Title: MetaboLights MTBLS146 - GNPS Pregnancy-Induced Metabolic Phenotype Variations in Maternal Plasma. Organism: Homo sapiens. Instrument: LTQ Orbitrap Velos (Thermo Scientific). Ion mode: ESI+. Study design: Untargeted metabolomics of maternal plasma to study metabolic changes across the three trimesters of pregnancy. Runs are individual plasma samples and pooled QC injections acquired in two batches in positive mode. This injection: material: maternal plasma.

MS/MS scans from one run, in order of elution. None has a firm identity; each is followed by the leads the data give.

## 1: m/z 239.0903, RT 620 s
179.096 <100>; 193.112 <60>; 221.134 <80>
Ion formula probably C12H15O5+. A better scan would help confirm this. Much of the strong signal is not assigned to this ion.

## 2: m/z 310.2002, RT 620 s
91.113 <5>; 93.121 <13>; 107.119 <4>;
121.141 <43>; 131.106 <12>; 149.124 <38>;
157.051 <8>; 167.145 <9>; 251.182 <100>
Ion formula probably C15H29NNaO4+. This ion alone may not settle the call. Much of the strong signal is not assigned to this ion.

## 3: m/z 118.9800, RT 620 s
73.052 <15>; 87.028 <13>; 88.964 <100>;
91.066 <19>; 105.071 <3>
Likely inorganic or metal-containing ion. A better scan would help confirm this.

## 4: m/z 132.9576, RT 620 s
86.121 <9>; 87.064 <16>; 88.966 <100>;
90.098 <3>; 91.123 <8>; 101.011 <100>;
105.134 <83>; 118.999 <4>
Likely inorganic or metal-containing ion. A better scan would help confirm this.

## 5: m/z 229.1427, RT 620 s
111.062 <5>; 129.047 <37>; 141.083 <5>;
147.064 <43>; 193.066 <10>; 197.045 <7>;
211.132 <100> (C12H19O3+)
Ion formula probably C12H21O4+. A better scan would help confirm this.

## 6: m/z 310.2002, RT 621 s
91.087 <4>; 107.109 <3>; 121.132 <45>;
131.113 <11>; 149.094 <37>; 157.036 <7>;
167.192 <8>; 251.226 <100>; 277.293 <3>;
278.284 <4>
Ion formula probably C15H29NNaO4+. This ion alone may not settle the call. Much of the strong signal is not assigned to this ion.

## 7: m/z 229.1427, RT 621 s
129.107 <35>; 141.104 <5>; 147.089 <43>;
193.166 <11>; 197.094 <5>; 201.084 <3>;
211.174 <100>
Ion formula probably C12H21O4+. A better scan would help confirm this. Much of the strong signal is not assigned to this ion.

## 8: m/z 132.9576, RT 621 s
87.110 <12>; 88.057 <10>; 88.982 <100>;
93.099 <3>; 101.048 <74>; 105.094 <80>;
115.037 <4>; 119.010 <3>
Likely inorganic or metal-containing ion. A better scan would help confirm this.

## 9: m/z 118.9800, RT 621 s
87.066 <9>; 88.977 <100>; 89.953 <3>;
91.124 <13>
Likely inorganic or metal-containing ion. A better scan would help confirm this.

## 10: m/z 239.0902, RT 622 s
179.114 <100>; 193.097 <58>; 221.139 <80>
Ion formula C12H15O5+; adduct and structure open. A better scan would help confirm this. Much of the strong signal is not assigned to this ion.

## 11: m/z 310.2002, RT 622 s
91.075 <4>; 93.086 <14>; 107.057 <4>;
121.102 <43> (C9H13+); 131.071 <11> (C6H11O3+); 144.098 <3>;
149.105 <37>; 157.018 <7>; 167.135 <11>;
251.151 <100>; 278.249 <4>
Ion formula probably C15H29NNaO4+. This ion alone may not settle the call.

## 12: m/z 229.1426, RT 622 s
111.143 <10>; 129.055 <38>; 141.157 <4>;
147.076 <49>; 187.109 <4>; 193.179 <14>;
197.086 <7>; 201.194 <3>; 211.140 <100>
Ion formula probably C12H21O4+. A better scan would help confirm this. Much of the strong signal is not assigned to this ion.

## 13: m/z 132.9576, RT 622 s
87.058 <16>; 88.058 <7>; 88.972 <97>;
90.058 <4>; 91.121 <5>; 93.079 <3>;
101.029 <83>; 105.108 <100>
Likely inorganic or metal-containing ion. A better scan would help confirm this.

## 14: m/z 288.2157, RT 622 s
85.094 <36>; 127.167 <17>; 229.215 <100> (C14H29O2+)
Ion formula probably C15H30NO4+. A better scan would help confirm this.

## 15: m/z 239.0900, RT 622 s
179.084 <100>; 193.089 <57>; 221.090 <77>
Ion formula probably C12H15O5+. A better scan would help confirm this. Much of the strong signal is not assigned to this ion.
